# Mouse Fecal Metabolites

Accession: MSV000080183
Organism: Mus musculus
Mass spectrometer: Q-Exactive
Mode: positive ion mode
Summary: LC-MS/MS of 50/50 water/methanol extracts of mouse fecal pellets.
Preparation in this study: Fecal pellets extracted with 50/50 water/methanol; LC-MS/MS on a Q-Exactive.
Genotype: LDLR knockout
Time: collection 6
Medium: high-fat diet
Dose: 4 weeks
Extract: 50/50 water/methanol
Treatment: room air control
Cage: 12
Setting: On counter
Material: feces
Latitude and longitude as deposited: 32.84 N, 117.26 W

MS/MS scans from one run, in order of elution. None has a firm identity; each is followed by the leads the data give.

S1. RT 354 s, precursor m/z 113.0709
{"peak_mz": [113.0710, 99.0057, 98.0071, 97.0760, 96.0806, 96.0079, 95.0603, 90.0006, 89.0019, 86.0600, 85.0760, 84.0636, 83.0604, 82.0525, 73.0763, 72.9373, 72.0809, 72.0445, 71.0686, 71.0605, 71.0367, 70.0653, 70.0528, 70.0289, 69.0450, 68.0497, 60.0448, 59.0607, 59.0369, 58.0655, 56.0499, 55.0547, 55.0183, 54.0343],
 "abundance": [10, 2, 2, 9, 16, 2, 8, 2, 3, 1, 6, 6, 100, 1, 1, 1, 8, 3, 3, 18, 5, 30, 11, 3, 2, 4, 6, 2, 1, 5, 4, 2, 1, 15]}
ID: Likely formula C5H8N2O ([M+H]+, ion C5H9N2O+).
Fragment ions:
  m/z 54.0343 C3H4N+ (C2H5NO lost)
  m/z 56.0499 C3H6N+ (C2H3NO lost)
  m/z 58.0655 C3H8N+ (C2HNO lost)
  m/z 60.0448 C2H6NO+ (C3H3N lost)
  m/z 70.0653 C4H8N+ (HNCO lost)
  m/z 71.0605 C3H7N2+ (C2H2O lost)
  m/z 83.0604 C4H7N2+ (CH2O lost)
  m/z 85.0760 C4H9N2+ (CO lost)
  m/z 95.0603 C5H7N2+ (H2O lost)
  m/z 113.0710 C5H9N2O+ (precursor)

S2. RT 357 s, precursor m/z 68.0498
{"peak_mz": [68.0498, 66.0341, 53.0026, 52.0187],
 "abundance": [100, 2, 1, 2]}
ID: Likely formula C4H5N ([M+H]+, ion C4H6N+).

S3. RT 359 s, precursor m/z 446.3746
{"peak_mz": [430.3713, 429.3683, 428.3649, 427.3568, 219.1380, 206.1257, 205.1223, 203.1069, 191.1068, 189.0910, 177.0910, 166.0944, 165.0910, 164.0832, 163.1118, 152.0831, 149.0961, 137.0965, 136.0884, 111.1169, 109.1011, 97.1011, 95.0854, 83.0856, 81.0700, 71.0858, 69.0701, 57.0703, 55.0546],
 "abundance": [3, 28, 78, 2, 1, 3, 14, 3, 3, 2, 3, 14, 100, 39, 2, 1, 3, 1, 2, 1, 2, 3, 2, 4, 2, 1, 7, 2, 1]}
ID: Mass differences fit H2O to 428.3649. Ranked ion formulas (unconfirmed): C27H48N3O2+, score 0.83. Top candidate: [M+H]+ of C27H47N3O2. Assuming C27H48N3O2+: peaks explained: 428.3649 C27H46N3O+, 205.1223 C13H17O2+, 165.0910 C10H13O2+, 83.0856 C6H11+, 69.0701 C5H9+.

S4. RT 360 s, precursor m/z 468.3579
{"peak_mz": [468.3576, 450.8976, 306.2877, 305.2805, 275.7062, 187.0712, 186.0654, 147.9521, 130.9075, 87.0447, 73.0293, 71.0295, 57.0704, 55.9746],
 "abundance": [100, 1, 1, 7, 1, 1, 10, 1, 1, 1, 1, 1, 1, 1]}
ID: Small ions: 87.0447 C4H7O2+, 73.0293 C3H5O2+, 57.0704 C4H9+.

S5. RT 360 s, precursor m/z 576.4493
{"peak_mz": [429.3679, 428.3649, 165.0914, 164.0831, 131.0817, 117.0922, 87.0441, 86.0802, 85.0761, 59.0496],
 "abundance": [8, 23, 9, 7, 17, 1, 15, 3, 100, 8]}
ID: Small ions: 87.0441 C4H7O2+, 85.0761 C4H9N2+, 59.0496 C3H7O+.

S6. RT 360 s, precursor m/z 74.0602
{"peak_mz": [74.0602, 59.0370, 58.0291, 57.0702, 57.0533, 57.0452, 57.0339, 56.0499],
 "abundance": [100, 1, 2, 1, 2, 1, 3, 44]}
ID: Likely formula C3H7NO ([M+H]+, ion C3H8NO+).
Chance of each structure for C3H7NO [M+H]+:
  Aminoacetone, CC(=O)CN, p=42%
  Acetone oxime, CC(C)=NO, p=6%
  N-Methylacetamide, CNC(C)=O, p=3%
  3-Aminopropanal, NCCC=O, p=3%
  none of these, p=46%
Fragment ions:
  m/z 56.0499 C3H6N+ (H2O lost)
  m/z 57.0339 C3H5O+ (NH3 lost)
  m/z 58.0291 C2H4NO+ (CH4 lost)
  m/z 74.0602 C3H8NO+ (precursor)

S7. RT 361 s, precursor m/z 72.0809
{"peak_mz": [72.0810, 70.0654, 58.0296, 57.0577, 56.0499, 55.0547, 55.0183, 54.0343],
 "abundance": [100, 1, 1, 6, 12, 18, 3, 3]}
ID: Likely formula C4H9N ([M+H]+, ion C4H10N+).
Chance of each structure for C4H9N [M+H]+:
  Pyrrolidine, C1CCNC1, p=26%
  3-Buten-1-amine, C=CCCN, p=8%
  cyclopropyl(methanidyl)azanium, [CH2-][NH2+]C1CC1, p=3%
  none of these, p=63%
Fragment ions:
  m/z 55.0547 C4H7+ (NH3 lost)
  m/z 56.0499 C3H6N+ (CH4 lost)
  m/z 72.0810 C4H10N+ (precursor)

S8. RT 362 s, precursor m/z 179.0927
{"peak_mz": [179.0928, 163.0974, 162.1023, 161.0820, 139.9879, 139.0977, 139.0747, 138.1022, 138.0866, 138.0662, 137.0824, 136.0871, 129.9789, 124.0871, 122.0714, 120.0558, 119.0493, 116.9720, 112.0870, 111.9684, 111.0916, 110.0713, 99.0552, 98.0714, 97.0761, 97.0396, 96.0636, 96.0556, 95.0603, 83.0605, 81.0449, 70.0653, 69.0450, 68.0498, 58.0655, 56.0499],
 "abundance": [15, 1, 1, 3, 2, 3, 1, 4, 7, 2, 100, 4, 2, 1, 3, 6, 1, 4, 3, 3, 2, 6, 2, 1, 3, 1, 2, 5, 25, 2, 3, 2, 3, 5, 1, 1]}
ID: Likely formula C8H10N4O ([M+H]+, ion C8H11N4O+).
Fragment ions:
  m/z 68.0498 C4H6N+
  m/z 95.0603 C5H7N2+ (C3H4N2O lost)
  m/z 96.0556 C4H6N3+ (C4H5NO lost)
  m/z 110.0713 C5H8N3+ (C3H3NO lost)
  m/z 120.0558 C6H6N3+ (C2H5NO lost)
  m/z 137.0824 C6H9N4+ (C2H2O lost)
  m/z 179.0928 C8H11N4O+ (precursor)

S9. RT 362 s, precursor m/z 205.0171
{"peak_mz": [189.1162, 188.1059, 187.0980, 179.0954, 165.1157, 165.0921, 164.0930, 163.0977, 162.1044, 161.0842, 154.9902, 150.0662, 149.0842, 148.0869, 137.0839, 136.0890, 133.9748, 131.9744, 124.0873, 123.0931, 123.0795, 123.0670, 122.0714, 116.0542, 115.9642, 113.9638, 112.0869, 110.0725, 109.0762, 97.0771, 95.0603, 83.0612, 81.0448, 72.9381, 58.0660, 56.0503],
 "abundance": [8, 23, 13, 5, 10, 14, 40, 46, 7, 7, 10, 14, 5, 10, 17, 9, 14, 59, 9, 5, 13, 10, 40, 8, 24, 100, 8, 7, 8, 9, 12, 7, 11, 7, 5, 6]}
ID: Reads as iron adduct ion (FeC7H9N4+). This scan alone may not settle the call.

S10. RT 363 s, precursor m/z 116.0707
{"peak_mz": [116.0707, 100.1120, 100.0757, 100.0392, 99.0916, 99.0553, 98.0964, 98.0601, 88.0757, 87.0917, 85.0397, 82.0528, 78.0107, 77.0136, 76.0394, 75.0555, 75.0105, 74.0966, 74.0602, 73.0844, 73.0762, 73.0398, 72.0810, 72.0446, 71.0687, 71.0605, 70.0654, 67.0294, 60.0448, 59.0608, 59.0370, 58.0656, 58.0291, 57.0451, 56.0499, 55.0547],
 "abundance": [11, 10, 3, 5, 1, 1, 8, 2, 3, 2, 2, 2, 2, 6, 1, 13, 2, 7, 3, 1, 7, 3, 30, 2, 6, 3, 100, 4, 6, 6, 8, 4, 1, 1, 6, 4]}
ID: [M+H]+ of C5H9NO2, probably Proline, O=C(O)C1CCCN1.
Chance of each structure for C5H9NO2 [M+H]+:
  Proline, O=C(O)C1CCCN1, p=71%
  2-(prop-1-enylamino)acetic acid, CC=CNCC(=O)O, p=5%
  none of these, p=24%
Fragment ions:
  m/z 55.0547 C4H7+ (CH3NO2 lost)
  m/z 56.0499 C3H6N+ (C2H4O2 lost)
  m/z 58.0656 C3H8N+ (C2H2O2 lost)
  m/z 60.0448 C2H6NO+ (C3H4O lost)
  m/z 70.0654 C4H8N+ pyrrolinium (proline/pyrrolidine immonium)
  m/z 72.0810 C4H10N+ (CO2 lost)
  m/z 100.0392 C4H6NO2+ (CH4 lost)
  m/z 116.0707 C5H10NO2+ (precursor)

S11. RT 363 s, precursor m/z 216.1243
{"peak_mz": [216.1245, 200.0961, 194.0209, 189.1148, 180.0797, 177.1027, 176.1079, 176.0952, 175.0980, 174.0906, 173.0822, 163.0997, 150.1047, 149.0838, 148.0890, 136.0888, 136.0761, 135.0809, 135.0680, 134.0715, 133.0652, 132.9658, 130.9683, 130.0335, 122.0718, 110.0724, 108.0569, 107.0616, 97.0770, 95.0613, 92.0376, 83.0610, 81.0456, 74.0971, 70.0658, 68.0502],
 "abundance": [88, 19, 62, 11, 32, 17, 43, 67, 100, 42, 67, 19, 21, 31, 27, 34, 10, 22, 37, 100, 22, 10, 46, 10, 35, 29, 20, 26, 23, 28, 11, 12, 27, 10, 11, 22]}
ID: Composition C11H14N5+; not identified further. This scan alone may not settle the call.

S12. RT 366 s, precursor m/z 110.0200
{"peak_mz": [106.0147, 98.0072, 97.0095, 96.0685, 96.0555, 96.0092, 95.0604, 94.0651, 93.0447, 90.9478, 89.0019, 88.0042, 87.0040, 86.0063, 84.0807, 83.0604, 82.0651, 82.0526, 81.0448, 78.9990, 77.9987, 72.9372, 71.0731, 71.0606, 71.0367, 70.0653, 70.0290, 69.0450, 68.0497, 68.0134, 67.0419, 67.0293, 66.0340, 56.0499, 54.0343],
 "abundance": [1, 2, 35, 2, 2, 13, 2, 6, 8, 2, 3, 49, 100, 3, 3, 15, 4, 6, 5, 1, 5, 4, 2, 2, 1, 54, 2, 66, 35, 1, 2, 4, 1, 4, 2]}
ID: Unassigned.

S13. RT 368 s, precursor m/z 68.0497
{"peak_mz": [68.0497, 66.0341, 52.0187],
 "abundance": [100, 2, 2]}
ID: Likely formula C4H5N ([M+H]+, ion C4H6N+).

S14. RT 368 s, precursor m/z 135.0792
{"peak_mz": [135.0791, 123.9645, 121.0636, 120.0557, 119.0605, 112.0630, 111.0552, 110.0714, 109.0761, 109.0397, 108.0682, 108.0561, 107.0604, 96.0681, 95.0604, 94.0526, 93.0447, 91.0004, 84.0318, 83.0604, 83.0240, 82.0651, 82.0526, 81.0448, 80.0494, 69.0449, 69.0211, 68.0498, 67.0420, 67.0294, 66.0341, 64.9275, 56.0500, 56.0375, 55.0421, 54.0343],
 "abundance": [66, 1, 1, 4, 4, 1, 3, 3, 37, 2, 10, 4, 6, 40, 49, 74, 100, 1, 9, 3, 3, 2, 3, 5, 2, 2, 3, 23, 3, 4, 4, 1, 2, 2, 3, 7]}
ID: Mass differences fit HCN to 108.0682. Small ions: 107.0604 C6H7N2+, 95.0604 C5H7N2+, 93.0447 C5H5N2+, 68.0498 C4H6N+.

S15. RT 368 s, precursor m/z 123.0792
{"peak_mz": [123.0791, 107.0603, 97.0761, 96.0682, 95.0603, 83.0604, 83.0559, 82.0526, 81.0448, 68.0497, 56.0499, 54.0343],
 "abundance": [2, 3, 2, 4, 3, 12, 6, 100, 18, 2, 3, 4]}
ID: Small ions: 83.0604 C4H7N2+, 81.0448 C4H5N2+.
